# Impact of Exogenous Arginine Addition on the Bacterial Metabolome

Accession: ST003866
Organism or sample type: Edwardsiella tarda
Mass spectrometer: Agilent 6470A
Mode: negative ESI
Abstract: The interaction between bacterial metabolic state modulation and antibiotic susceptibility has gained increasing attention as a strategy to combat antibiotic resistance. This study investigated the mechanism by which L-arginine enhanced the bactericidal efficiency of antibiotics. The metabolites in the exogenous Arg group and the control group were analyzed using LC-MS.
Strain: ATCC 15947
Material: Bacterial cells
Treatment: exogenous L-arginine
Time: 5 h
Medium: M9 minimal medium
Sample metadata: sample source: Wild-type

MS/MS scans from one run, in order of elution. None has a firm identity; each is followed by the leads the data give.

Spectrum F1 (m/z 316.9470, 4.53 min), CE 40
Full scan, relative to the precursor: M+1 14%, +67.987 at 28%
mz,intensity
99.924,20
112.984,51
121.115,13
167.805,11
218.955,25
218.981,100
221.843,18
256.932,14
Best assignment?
Reads as inorganic or metal-containing ion.

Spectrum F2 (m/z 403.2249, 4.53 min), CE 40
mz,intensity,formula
75.929,16,
78.958,100,O3P-
130.050,17,
218.977,28,
224.805,32,
230.293,17,
230.868,18,
267.234,89,C17H31O2- (loss of C3H5O4P)
287.967,19,
What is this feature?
Tentative composition C20H36O6P-. The spectrum may be mixed.
Possible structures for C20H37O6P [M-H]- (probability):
  22% CCCCCCC1CC1CCCCCCCC(=O)OCC1COP(=O)(O)O1
  7% CCCCCCCC=CCCCCCCCC(=O)OCC1COP(=O)(O)O1 (in silico)
  71% other

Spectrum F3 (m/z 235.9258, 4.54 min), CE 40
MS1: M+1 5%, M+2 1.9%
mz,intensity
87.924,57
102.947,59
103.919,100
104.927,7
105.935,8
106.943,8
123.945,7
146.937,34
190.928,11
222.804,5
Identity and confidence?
Reads as inorganic or metal-containing ion.

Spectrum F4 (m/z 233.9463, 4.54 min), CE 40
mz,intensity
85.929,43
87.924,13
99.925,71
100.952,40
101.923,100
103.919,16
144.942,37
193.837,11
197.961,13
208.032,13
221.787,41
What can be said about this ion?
Reads as inorganic or metal-containing ion. The spectrum may be mixed.

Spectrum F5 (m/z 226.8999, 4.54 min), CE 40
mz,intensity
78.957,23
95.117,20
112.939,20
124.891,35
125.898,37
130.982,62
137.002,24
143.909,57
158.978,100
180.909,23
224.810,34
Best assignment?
Reads as inorganic or metal-containing ion. The spectrum may be mixed.

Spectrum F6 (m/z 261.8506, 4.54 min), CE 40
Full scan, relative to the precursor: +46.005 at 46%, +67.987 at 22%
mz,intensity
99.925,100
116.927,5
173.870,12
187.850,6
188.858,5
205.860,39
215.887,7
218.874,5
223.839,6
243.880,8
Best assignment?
Reads as inorganic or metal-containing ion.

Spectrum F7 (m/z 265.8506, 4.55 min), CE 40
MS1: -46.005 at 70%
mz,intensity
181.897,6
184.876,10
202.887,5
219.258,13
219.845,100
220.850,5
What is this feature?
Reads as inorganic or metal-containing ion.

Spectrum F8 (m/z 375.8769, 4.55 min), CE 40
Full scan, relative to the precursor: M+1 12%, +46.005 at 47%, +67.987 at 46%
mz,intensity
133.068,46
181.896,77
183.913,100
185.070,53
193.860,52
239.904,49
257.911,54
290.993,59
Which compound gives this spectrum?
Reads as inorganic or metal-containing ion.

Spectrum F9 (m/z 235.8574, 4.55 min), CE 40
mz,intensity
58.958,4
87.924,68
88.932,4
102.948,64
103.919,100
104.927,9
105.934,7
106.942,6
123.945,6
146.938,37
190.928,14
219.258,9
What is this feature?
Reads as inorganic or metal-containing ion. The spectrum may be mixed.

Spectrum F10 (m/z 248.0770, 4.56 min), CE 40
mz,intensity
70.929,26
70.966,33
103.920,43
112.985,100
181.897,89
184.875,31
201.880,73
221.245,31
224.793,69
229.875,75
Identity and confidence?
Reads as inorganic or metal-containing ion. The spectrum may be mixed.

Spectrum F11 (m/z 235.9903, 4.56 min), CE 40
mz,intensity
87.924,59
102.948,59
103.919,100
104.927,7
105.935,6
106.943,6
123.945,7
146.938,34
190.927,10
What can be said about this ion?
Reads as inorganic or metal-containing ion.

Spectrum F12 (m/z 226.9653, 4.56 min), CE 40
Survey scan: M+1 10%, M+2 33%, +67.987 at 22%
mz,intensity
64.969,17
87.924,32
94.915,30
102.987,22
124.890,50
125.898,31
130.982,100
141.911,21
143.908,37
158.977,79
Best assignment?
Reads as inorganic or metal-containing ion.

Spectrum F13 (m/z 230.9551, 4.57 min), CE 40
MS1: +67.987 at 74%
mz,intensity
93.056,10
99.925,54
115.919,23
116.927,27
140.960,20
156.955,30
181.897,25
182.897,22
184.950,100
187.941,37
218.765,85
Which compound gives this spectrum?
Reads as inorganic or metal-containing ion.

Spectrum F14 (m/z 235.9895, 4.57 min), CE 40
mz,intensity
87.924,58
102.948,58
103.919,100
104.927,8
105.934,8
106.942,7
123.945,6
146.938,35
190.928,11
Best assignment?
Reads as inorganic or metal-containing ion. The spectrum may be mixed.

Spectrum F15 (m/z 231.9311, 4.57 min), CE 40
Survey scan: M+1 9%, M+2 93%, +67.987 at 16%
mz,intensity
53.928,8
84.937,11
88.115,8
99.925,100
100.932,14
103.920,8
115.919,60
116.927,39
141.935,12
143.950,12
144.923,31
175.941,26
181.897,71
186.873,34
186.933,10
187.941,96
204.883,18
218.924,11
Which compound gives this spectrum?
Reads as inorganic or metal-containing ion.

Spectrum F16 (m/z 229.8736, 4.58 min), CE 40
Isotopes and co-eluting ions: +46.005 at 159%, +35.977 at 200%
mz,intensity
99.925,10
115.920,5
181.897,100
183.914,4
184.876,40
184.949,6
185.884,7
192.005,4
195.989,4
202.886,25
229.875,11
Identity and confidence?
Reads as inorganic or metal-containing ion.

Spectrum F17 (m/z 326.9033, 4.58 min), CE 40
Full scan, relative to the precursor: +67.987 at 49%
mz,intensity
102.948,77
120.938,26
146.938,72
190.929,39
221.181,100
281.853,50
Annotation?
Reads as inorganic or metal-containing ion.

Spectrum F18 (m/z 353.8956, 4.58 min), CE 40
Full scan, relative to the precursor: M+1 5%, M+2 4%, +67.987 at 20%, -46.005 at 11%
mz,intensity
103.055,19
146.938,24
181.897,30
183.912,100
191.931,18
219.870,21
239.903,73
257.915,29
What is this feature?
Reads as inorganic or metal-containing ion.

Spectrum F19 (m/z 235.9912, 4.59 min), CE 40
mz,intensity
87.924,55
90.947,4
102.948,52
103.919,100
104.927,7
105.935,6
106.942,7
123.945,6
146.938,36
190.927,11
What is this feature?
Reads as inorganic or metal-containing ion. The spectrum may be mixed.
